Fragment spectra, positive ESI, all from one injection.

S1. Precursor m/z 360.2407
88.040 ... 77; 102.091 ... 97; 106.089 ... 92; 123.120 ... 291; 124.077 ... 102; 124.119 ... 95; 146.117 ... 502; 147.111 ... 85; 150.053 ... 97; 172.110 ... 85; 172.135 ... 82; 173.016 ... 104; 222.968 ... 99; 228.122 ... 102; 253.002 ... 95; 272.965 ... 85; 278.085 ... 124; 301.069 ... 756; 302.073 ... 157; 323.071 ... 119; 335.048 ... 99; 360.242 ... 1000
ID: Low-mass fragments fit 102.091 C5H12NO+, 88.040 C3H6NO2+. Formula: undetermined. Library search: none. Eluted at 2.7 min.

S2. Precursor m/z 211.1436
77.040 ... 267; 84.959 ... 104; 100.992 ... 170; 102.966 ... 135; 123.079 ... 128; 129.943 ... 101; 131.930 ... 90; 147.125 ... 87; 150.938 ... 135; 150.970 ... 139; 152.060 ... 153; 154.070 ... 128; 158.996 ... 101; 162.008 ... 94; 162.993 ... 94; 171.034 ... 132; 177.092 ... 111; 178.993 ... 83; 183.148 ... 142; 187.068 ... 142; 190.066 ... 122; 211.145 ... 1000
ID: Composition C11H19N2O2+; not identified further. This scan alone may not settle the call. Eluted at 2.8 min.

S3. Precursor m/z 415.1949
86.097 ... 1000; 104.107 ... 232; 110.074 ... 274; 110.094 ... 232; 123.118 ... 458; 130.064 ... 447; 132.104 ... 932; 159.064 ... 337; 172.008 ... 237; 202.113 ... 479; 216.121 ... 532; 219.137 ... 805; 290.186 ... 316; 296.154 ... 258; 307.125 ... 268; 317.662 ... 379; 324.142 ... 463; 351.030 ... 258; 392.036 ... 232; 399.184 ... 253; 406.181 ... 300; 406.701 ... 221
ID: Low-mass fragments fit 104.107 C5H14NO+, 86.097 C5H12N+. Formula: undetermined. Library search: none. Eluted at 2.8 min.

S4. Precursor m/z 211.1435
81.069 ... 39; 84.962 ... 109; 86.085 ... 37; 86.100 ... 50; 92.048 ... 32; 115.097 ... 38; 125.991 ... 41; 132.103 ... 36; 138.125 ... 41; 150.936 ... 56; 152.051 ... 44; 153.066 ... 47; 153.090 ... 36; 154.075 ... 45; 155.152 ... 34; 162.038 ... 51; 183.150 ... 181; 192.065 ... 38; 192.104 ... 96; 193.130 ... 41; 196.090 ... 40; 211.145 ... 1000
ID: C11H19N2O2+; most likely C11H18N2O2 as [M+H]+. No structure assigned. Eluted at 2.8 min.

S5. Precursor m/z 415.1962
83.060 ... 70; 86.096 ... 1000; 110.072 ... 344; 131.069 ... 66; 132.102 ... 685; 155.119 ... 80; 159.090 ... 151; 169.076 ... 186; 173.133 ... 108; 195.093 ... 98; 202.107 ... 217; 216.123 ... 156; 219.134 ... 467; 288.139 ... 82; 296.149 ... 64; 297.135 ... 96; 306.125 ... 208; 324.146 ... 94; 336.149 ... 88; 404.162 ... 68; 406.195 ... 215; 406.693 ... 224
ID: Low-mass fragments fit 132.102 C6H14NO2+. Formula: undetermined. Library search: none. Eluted at 2.8 min.

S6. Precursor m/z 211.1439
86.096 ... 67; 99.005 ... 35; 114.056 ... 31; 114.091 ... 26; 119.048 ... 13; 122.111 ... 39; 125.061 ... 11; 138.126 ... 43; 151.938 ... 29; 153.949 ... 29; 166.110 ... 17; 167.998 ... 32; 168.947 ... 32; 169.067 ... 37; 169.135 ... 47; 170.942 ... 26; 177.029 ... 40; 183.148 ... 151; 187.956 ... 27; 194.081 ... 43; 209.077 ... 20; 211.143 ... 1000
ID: C11H19N2O2+; most likely C11H18N2O2 as [M+H]+. No structure assigned. Eluted at 2.8 min.

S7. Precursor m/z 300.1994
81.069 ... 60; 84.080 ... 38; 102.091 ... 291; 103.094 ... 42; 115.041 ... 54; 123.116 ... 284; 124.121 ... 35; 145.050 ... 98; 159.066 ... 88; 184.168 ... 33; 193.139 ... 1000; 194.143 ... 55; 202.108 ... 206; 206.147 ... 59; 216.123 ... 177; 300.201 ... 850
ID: Low-mass fragments fit 123.116 C9H15+, 102.091 C5H12NO+, 81.069 C6H9+. Formula: undetermined. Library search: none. Eluted at 2.9 min.

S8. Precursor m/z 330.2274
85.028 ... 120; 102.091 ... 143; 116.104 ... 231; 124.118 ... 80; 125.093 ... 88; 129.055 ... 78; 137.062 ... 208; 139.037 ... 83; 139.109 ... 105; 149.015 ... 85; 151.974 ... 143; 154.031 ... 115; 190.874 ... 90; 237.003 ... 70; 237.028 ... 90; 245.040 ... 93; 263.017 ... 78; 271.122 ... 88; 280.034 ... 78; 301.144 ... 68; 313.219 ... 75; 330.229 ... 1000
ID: Low-mass fragments fit 129.055 C6H9O3+, 102.091 C5H12NO+, 85.028 C4H5O2+. Formula: undetermined. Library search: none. Eluted at 2.9 min.

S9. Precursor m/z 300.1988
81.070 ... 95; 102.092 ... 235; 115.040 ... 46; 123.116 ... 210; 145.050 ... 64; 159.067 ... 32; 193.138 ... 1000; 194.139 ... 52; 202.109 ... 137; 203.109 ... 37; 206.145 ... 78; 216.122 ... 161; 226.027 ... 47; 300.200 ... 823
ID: Low-mass fragments fit 123.116 C9H15+, 102.092 C5H12NO+, 81.070 C6H9+. Formula: undetermined. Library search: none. Eluted at 2.9 min.

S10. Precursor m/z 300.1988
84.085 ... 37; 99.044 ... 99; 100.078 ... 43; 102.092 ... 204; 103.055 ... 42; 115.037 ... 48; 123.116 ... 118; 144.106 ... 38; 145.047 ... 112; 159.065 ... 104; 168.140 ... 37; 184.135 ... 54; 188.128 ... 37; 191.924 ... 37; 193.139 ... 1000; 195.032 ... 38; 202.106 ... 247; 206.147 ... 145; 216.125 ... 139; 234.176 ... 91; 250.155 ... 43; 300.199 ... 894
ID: Low-mass fragments fit 123.116 C9H15+, 99.044 C5H7O2+. Formula: undetermined. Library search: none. Eluted at 2.9 min.

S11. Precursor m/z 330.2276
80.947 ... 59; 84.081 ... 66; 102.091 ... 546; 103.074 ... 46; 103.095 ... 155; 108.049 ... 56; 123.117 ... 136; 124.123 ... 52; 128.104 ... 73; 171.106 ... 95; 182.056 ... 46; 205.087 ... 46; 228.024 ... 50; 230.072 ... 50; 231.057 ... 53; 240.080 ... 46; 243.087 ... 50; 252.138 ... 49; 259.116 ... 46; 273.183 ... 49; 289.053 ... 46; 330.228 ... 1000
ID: Tentative composition C17H32NO5+. (p = 0.84). Eluted at 2.9 min.
Peak assignments: 84.081 = C5H10N+; 102.091 = C5H12NO+; 103.074 = C5H11O2+; 123.117 = C9H15+; 330.228 = C17H32NO5+ precursor

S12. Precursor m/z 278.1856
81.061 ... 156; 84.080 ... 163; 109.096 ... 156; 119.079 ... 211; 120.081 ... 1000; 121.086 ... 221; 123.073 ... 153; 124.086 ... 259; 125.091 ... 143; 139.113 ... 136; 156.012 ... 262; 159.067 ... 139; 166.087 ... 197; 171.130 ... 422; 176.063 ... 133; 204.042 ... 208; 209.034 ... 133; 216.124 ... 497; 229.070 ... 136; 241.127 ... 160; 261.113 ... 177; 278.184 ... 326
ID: Low-mass fragments fit 124.086 C6H10N3+, 120.081 C8H10N+. Formula: undetermined. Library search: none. Eluted at 2.9 min.

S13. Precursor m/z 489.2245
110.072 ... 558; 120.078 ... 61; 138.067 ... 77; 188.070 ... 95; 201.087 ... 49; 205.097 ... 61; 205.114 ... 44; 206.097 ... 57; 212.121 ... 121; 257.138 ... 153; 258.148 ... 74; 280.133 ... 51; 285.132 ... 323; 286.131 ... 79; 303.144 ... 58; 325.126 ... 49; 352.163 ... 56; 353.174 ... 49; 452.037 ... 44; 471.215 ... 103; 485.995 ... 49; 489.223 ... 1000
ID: [M+H]+ of C26H28N6O4; a weak lead is NC(Cc1cnc[nH]1)C(=O)NC(Cc1ccccc1)C(=O)NC(Cc1c[nH]c2ccccc12)C(=O)O or something close to it. (p = 0.67). Eluted at 3.0 min.
Candidates for C26H28N6O4 [M+H]+, with the chance of each: NC(Cc1cnc[nH]1)C(=O)NC(Cc1ccccc1)C(=O)NC(Cc1c[nH]c2ccccc12)C(=O)O: 67%; none of these: 33%
Peak assignments: 138.067 = C6H8N3O+; 188.070 = C11H10NO2+; 201.087 = C8H13N2O4+; 205.097 = C11H13N2O2+; 206.097 = C15H12N+; 258.148 = C16H20NO2+; 280.133 = C18H18NO2+; 303.144 = C15H19N4O3+; 352.163 = C18H20N6O2+•; 353.174 = C22H25O4+; 489.223 = C26H29N6O4+ precursor

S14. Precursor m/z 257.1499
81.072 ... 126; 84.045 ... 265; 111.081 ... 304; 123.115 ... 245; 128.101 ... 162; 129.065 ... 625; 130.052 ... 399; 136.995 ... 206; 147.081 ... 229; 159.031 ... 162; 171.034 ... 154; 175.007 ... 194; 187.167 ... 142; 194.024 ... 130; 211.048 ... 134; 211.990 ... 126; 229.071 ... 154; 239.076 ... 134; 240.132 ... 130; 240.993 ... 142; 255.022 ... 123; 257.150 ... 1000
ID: Composition C12H21N2O4+; not identified further. This scan alone may not settle the call. Eluted at 3.0 min.

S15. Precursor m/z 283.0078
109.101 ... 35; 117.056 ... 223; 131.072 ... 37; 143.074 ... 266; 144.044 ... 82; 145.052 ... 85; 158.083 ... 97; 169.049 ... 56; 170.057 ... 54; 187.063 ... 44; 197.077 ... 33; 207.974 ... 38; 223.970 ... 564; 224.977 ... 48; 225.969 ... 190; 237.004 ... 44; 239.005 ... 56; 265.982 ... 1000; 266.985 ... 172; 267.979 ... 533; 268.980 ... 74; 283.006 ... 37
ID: Tentative composition C11H12BrN2O2+. This scan alone may not settle the call. Eluted at 3.0 min.

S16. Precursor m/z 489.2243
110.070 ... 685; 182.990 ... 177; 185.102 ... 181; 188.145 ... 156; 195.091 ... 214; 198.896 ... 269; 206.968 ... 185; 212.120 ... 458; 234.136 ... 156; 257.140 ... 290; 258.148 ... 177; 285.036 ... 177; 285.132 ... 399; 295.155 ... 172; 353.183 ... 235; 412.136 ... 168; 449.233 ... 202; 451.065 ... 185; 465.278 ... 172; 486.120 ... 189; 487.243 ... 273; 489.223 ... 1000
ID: Tentative composition C26H29N6O4+. This scan alone may not settle the call. Eluted at 3.0 min.

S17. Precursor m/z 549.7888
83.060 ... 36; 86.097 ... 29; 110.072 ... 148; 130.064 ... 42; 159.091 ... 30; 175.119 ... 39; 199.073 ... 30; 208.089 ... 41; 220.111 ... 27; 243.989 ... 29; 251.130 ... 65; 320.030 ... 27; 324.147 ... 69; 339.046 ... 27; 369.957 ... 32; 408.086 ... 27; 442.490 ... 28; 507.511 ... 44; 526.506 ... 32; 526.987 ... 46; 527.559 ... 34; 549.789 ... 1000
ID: Low-mass fragments fit 159.091 C10H11N2+, 83.060 C4H7N2+. Formula: undetermined. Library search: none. Eluted at 3.0 min.

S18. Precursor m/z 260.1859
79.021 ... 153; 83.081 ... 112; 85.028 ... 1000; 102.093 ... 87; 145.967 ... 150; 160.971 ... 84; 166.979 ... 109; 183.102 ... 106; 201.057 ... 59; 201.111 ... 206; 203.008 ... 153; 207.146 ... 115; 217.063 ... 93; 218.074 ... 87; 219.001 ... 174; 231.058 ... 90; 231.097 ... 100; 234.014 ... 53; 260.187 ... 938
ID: Losses from the precursor: C3H9N to 201.111. Low-mass fragments fit 85.028 C4H5O2+. Tentative formulas, best first: C13H26NO4+ 0.19. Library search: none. Eluted at 3.0 min.

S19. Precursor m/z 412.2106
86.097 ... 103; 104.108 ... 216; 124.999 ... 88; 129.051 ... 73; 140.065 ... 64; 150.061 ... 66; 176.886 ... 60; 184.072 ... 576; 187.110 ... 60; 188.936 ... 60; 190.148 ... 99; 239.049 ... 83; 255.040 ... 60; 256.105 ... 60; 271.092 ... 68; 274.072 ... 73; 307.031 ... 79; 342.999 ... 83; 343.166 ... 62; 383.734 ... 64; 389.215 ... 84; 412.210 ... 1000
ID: Tentative composition C17H35NO8P+. This scan alone may not settle the call. Eluted at 3.0 min.

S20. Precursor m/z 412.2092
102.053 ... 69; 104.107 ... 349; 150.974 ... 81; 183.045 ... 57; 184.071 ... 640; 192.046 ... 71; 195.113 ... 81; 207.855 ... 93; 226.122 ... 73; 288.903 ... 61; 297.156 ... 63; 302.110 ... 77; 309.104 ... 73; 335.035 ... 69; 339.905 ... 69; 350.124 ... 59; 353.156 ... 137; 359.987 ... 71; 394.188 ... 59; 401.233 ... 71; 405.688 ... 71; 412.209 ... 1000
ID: Tentative composition C17H35NO8P+. This scan alone may not settle the call. Eluted at 3.0 min.

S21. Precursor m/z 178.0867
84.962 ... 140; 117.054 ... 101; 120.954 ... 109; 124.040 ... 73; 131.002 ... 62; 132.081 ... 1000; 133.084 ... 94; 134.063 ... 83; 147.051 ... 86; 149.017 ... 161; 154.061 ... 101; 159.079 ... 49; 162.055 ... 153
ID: Tentative composition C10H12NO2+. (p = 0.74). Eluted at 3.1 min.
Peak assignments: 124.040 = C6H6NO2+ (loss of C4H6); 132.081 = C9H10N+ (loss of CH2O2); 162.055 = C9H8NO2+ (loss of CH4)

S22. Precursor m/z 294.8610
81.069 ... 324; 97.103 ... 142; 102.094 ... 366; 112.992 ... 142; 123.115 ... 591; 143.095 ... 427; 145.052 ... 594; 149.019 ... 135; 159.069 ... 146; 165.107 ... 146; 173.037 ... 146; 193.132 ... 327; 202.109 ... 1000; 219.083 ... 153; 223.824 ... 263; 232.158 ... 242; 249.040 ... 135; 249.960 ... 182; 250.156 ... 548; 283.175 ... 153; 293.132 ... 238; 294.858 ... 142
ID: Low-mass fragments fit 81.069 C6H9+. Formula: undetermined. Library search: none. Eluted at 3.1 min.

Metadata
Species: Homo sapiens
Instrument: maXis 4G
Preparation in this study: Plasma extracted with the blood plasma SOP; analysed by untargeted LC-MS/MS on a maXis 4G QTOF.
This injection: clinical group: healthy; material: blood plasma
Study: Nobel twin study blood plasma
Tags: blood, serum, twins, NAFLD, Cirrhosis
Repository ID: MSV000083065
